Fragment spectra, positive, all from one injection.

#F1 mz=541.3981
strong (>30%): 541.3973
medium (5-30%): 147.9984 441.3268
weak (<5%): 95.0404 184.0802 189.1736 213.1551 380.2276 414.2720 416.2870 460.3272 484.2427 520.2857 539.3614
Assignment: Best ion formula, uncertain: C31H54N2NaO4+. This ion alone may not settle the call. Eluted at 317 s.
Peak formulas, by exact mass: 213.1551 C9H22N2NaO2+; 541.3973 precursor

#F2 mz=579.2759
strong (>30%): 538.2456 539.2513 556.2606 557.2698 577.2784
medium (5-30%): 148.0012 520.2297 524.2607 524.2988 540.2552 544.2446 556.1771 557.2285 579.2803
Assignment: Best ion formula, uncertain: C29H48KO7S+. This ion alone may not settle the call. Some main peaks are unassigned, so the spectrum may be mixed. Eluted at 291 s.

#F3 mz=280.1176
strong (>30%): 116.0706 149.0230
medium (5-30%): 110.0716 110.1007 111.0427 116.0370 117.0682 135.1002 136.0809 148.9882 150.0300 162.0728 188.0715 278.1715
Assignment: Best ion formula, uncertain: C14H18NO5+. Eluted at 220 s.
Peak formulas, by exact mass: 111.0427 C6H7O2+; 116.0706 C5H10NO2+; 117.0682 C9H9+; 149.0230 C8H5O3+; 188.0715 C11H10NO2+ (loss of C3H8O3)

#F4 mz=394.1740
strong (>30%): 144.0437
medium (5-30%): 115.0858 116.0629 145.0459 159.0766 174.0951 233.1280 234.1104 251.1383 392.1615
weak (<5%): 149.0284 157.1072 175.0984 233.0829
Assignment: Best ion formula, uncertain: C22H24N3O4+. Class: Indoles and derivatives. Eluted at 240 s.
Ranked candidates for C22H23N3O4 [M+H]+: 0.44 O=C(Cc1ccc2c(c1)OCCCO2)NCCNC(=O)c1c[nH]c2ccccc12; 0.56 not listed
Peak formulas, by exact mass: 115.0858 C5H11N2O+; 144.0437 C9H6NO+; 159.0766 C6H11N2O3+; 233.1280 C13H17N2O2+; 234.1104 C13H16NO3+; 251.1383 C13H19N2O3+

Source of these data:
Source given for the study: animalia
Mass spectrometer: maXis
Preparation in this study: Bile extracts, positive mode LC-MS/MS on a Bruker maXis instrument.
Method: positive mode LC-MS/MS, maXis
Material: bile
Dataset: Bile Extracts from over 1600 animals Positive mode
